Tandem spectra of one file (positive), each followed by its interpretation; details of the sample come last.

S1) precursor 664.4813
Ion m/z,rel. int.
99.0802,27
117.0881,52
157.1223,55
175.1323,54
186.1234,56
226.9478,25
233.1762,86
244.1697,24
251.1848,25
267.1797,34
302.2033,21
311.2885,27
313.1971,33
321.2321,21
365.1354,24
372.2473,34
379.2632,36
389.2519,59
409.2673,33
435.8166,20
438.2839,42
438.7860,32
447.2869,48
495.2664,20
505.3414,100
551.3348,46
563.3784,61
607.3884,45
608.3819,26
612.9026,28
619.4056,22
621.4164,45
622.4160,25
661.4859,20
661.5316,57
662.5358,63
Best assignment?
Small ions: 157.1223 C9H17O2+, 99.0802 C6H11O+. No confident formula. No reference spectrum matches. Eluted at 775 s.

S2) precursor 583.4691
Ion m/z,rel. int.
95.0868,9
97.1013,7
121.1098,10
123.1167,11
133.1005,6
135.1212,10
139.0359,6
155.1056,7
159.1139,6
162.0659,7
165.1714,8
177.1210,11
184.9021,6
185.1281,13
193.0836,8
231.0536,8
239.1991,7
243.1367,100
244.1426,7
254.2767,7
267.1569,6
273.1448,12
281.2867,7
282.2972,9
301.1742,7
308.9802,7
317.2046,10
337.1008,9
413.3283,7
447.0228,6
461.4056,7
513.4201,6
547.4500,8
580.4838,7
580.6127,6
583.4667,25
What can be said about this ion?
Small ions: 133.1005 C10H13+, 123.1167 C9H15+, 97.1013 C7H13+. No confident formula. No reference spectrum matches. Eluted at 768 s.

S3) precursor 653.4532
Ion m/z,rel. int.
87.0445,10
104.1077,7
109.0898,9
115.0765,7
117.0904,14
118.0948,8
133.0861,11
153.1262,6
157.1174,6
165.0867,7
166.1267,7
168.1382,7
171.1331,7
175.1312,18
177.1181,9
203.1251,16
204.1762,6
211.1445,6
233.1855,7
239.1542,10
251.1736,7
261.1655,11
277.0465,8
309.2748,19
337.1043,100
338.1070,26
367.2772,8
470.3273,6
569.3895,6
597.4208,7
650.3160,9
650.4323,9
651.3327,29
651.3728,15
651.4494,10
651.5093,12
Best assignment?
Small ions: 168.1382 C10H18NO+, 133.0861 C6H13O3+, 87.0445 C4H7O2+. No confident formula. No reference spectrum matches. Eluted at 548 s.

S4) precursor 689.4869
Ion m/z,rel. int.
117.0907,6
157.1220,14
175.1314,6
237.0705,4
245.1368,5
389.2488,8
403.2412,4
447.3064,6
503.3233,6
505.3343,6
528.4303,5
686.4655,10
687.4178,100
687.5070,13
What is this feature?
Small ions: 157.1220 C9H17O2+, 117.0907 C6H13O2+. No confident formula. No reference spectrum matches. Eluted at 546 s.

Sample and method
Organism or sample type: Homo sapiens
Acquired on: maXis
Study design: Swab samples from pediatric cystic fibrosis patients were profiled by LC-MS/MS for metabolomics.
Clinical group: pediatric cystic fibrosis
Method: maXis LC-MS/MS
Study: Pediatric CF samples
Accession: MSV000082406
